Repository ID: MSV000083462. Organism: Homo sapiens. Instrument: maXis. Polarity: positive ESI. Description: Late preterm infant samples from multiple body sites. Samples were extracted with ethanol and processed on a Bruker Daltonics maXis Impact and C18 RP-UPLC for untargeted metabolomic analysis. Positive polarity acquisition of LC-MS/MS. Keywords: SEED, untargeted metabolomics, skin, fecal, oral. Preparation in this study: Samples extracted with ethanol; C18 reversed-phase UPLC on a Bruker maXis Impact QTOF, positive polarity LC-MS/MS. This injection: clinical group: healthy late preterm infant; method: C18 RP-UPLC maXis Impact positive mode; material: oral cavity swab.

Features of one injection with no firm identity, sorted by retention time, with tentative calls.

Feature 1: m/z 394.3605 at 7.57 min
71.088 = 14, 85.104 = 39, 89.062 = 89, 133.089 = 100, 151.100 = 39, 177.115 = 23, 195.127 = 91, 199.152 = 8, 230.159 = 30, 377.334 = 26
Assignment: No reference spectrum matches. No confident formula. Precursor loses NH3 to 377.334. Fragments with one fitting formula: 89.062 C4H9O2+, 71.088 C5H11+. Often a marker: 89.062 (polyethylene glycol unit); isomers are possible.

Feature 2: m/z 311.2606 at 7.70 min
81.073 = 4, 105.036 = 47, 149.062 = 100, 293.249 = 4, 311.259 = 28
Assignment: Ion formula probably C19H35O3+. This ion alone may not settle the call. Much of the strong signal is not assigned to this ion.

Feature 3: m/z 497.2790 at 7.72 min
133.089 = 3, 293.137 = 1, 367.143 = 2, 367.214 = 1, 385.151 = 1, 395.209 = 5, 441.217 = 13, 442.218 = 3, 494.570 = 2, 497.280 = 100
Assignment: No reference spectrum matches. No confident formula. Precursor loses C4H8 to 441.217.

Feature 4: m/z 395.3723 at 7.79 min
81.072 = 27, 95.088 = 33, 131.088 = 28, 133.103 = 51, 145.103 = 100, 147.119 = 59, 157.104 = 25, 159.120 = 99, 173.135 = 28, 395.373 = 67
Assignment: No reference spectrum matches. No confident formula. Fragments with one fitting formula: 81.072 C6H9+.

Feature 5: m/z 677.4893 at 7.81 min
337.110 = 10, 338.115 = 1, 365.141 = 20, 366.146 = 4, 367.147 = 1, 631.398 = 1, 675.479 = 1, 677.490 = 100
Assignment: Ion formula probably C34H70NaO11+. This ion alone may not settle the call.

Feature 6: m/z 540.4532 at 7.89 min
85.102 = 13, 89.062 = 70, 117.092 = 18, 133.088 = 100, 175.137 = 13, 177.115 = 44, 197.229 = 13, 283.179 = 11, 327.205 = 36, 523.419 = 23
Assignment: Ion formula probably C28H62NO8+. A better scan would help confirm this. Estimated probability 0.74.
Peaks: 523.419 = C28H59O8+ (NH3 lost); 327.205 = C14H31O8+; 117.092 = C6H13O2+; 85.102 = C6H13+

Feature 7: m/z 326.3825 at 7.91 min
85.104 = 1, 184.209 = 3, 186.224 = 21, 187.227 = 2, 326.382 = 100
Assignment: Ion formula C22H48N+; adduct and structure open. A better scan would help confirm this.

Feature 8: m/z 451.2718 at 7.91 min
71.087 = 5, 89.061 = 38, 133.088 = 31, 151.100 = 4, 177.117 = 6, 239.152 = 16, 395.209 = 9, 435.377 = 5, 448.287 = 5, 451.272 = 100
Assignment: Ion formula probably C23H40NaO7+. This ion alone may not settle the call. Estimated probability 0.57.
Peaks: 451.272 = precursor; 395.209 = C19H32NaO7+ (C4H8 lost); 239.152 = C10H23O6+; 133.088 = C6H13O3+; 89.061 = C4H9O2+; 71.087 = C5H11+

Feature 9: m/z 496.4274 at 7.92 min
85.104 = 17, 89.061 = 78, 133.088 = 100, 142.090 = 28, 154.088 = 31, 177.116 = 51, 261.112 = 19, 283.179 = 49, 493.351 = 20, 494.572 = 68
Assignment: Ion formula probably C26H58NO7+. A better scan would help confirm this. Estimated probability 0.88.
Peaks: 154.088 = C8H12NO2+

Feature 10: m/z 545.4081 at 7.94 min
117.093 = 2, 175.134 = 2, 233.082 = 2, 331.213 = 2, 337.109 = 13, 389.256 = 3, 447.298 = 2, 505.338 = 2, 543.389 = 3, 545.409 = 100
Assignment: Ion formula probably C28H58NaO8+. This ion alone may not settle the call.

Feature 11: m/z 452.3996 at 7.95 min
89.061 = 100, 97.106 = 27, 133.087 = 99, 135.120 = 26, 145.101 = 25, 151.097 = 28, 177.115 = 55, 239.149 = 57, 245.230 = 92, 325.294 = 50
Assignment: Ion C24H54NO6+, likely [M+NH4]+ of C24H50O6; structure open. A better scan would help confirm this. Estimated probability 0.82.
Peaks: 239.149 = C10H23O6+; 151.097 = C6H15O4+; 145.101 = C11H13+
Structure candidates for C24H50O6 [M+NH4]+, most likely first: CCCCCCCCCCCCCCOCCOCCOCCOCCOCCO, p=44%; none of these, p=56%

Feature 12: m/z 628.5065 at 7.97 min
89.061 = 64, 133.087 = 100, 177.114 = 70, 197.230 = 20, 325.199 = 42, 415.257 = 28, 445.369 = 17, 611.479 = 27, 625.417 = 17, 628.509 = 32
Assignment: Ion formula probably C32H70NO10+. A better scan would help confirm this. Estimated probability 0.69.
Peaks: 611.479 = C32H67O10+ (NH3 lost); 415.257 = C18H39O10+; 177.114 = C8H17O4+; 133.087 = C6H13O3+; 89.061 = C4H9O2+
Structure candidates for C32H66O10 [M+NH4]+, most likely first: CCCCCCCCCCCCCCOCCOCCOCCOCCOCCOCCOCCOCCOCCO, p=30%; CCCCCCCCOCCOCCOCCOCCOCCOCCOCCOCCOCCOCCCCCC, p=4%; CCCCCCCOCCOCCOCCOCCOCCOCCOCCOCCOCCOCCCCCCC, p=3%; none of these, p=63%

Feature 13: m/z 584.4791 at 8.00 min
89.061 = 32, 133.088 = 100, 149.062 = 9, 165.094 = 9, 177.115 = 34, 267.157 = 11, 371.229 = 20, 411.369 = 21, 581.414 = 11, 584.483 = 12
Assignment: Ion formula probably C30H66NO9+. A better scan would help confirm this. Estimated probability 0.66.
Peaks: 371.229 = C16H35O9+; 267.157 = C15H23O4+; 149.062 = C9H9O2+; 133.088 = C6H13O3+; 89.061 = C4H9O2+

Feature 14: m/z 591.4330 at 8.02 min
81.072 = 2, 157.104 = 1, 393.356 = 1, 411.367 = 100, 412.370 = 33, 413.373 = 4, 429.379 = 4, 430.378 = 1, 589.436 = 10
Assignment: Ion formula probably C35H59O7+. A better scan would help confirm this. Estimated probability 0.72.
Peaks: 429.379 = C29H49O2+; 411.367 = C29H47O+
Structure candidates for C35H58O7 [M+H]+, most likely first: CCC(CCC(C)C1CCC2C3C(=O)C=C4CC(OC5OC(CO)C(O)C(O)C5O)CCC4(C)C3CCC12C)C(C)C, p=30%; none of these, p=70%

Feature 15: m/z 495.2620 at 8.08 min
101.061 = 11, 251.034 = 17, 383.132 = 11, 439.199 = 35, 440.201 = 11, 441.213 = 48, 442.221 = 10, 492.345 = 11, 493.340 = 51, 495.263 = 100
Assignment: Ion formula probably C30H40O4P+. A better scan would help confirm this.

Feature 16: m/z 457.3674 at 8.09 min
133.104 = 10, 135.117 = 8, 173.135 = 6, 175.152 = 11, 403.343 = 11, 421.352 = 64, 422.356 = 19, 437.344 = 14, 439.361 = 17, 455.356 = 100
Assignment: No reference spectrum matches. No confident formula.

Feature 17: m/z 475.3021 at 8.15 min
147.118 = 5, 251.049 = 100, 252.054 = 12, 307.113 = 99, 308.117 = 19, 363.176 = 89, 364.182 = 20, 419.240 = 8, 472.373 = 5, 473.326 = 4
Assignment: Ion C28H44O4P+, likely [M+H]+ of C28H43O4P; structure open. Estimated probability 0.89.
Peaks: 419.240 = C24H36O4P+ (C4H8 lost); 363.176 = C20H28O4P+; 307.113 = C16H20O4P+; 147.118 = C11H15+
Structure candidates for C28H43O4P [M+H]+, most likely first: bis(2,4-ditert-butylphenyl) hydrogen phosphate, CC(C)(C)c1ccc(OP(=O)(O)Oc2ccc(C(C)(C)C)cc2C(C)(C)C)c(C(C)(C)C)c1, p=30%; bis(2,6-ditert-butylphenyl) hydrogen phosphate, CC(C)(C)c1cccc(C(C)(C)C)c1OP(=O)(O)Oc1c(C(C)(C)C)cccc1C(C)(C)C, p=7%; CC(C)(C)CC(C)(C)c1ccc(OP(=O)(O)Oc2ccc(C(C)(C)CC(C)(C)C)cc2)cc1, p=4%; bis(3,5-ditert-butylphenyl) hydrogen phosphate, CC(C)(C)c1cc(OP(=O)(O)Oc2cc(C(C)(C)C)cc(C(C)(C)C)c2)cc(C(C)(C)C)c1, p=3%; none of these, p=56%

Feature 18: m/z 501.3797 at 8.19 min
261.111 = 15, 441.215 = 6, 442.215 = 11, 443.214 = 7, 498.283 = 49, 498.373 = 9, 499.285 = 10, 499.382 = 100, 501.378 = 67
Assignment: Ion formula probably C26H54NaO7+. This ion alone may not settle the call. Much of the strong signal is not assigned to this ion.

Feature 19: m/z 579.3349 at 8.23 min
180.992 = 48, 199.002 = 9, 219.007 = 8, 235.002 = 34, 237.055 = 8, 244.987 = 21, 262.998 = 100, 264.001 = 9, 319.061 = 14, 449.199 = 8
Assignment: Ion formula probably C28H52O10P+. A better scan would help confirm this.

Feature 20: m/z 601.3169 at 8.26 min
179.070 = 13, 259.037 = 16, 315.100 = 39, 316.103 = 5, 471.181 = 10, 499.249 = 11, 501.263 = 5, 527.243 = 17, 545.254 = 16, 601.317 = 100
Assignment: Ion C28H51NaO10P+, likely [M+Na]+ of C28H51O10P; structure open. A better scan would help confirm this. Estimated probability 0.77.
Peaks: 601.317 = precursor; 545.254 = C24H43NaO10P+ (C4H8 lost); 527.243 = C24H41NaO9P+ (C4H10O lost); 471.181 = C20H33NaO9P+

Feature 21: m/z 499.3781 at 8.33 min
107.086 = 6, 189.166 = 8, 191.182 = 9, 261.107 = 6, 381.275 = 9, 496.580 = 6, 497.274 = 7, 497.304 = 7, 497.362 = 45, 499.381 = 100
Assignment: Ion C30H52NaO4+, likely [M+Na]+ of C30H52O4; structure open.

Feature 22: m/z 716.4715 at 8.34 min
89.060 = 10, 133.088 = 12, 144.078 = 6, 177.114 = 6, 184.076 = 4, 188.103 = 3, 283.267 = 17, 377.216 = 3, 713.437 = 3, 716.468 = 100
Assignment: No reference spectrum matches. No confident formula. Fragments with one fitting formula: 89.060 C4H9O2+. Often a marker: 89.060 (polyethylene glycol unit); isomers are possible.

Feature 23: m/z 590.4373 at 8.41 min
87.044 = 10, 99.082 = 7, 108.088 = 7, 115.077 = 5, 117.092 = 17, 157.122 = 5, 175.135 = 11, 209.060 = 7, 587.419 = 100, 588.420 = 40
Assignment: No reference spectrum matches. No confident formula. Fragments with one fitting formula: 115.077 C6H11O2+, 87.044 C4H7O2+.

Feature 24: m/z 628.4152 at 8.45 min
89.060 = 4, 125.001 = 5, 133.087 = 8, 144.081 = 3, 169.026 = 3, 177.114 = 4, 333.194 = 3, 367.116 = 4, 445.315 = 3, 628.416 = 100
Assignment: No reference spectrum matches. No confident formula. Fragments with one fitting formula: 89.060 C4H9O2+. Often a marker: 89.060 (polyethylene glycol unit); isomers are possible.

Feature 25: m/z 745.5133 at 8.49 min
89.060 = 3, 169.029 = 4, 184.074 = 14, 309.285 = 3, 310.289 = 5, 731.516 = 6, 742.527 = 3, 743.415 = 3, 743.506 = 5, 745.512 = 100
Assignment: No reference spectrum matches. No confident formula. Fragments with one fitting formula: 89.060 C4H9O2+. Often a marker: 89.060 (polyethylene glycol unit); isomers are possible.

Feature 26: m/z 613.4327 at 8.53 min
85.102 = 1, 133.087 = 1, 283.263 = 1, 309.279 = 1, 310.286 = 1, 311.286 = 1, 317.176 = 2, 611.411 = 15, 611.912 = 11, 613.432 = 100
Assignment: Ion formula probably C32H62NaO9+. This ion alone may not settle the call.

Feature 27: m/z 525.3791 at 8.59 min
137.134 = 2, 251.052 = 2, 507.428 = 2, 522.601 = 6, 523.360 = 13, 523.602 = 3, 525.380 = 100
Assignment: Ion C28H54NaO7+, likely [M+Na]+ of C28H54O7; structure open.

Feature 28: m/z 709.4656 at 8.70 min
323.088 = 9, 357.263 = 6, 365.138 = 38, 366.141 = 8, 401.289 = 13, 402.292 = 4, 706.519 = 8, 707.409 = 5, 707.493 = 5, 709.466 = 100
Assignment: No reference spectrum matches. Candidate ion formulas, none certain: C36H70O11P+ (score 0.10, explains 80%).

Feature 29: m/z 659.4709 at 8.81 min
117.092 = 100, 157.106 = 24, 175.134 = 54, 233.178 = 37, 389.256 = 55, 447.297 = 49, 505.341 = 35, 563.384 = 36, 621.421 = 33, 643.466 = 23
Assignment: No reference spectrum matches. No confident formula.

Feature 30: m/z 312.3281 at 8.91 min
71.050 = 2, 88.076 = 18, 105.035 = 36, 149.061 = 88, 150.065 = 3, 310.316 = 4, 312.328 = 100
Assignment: Ion formula C20H42NO+; adduct and structure open. A better scan would help confirm this.

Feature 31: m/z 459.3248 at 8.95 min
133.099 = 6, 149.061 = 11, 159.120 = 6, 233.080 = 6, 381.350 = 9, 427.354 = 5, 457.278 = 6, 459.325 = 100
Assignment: Ion formula probably C30H44NaO2+. This ion alone may not settle the call.

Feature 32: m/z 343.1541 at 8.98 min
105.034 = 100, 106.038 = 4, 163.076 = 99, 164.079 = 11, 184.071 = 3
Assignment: [M+H]+ of C20H22O5; best candidate, uncertain: Di(propylene glycol) dibenzoate, CC(COCC(C)OC(=O)c1ccccc1)OC(=O)c1ccccc1. Class: Benzene and substituted derivatives. Estimated probability 0.61.
Peaks: 163.076 = C10H11O2+; 105.034 = C7H5O+
Structure candidates for C20H22O5 [M+H]+, most likely first: Di(propylene glycol) dibenzoate, CC(COCC(C)OC(=O)c1ccccc1)OC(=O)c1ccccc1, p=61%; 2-(2-benzoyloxypropoxy)propyl benzoate, CC(COC(=O)c1ccccc1)OCC(C)OC(=O)c1ccccc1, p=11%; 3-(3-benzoyloxypropoxy)propyl benzoate, O=C(OCCCOCCCOC(=O)c1ccccc1)c1ccccc1, p=10%; 2-(1-benzoyloxypropan-2-yloxy)propyl benzoate, CC(COC(=O)c1ccccc1)OC(C)COC(=O)c1ccccc1, p=9%; none of these, p=9%

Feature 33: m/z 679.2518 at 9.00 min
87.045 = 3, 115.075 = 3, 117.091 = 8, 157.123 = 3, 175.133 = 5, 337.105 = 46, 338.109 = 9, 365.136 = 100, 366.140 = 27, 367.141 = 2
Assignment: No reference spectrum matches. Candidate ion formulas, none certain: C40H39O10+ (score 0.23, explains 87%).

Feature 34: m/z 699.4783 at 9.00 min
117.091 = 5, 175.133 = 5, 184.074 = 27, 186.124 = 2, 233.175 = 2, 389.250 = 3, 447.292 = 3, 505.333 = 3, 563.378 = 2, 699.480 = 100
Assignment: Tentatively the lipid PC 30:4 (C38H68NO8P, [M+H]+). What was isolated is the M+1 isotope of that ion. Estimated probability 0.53.
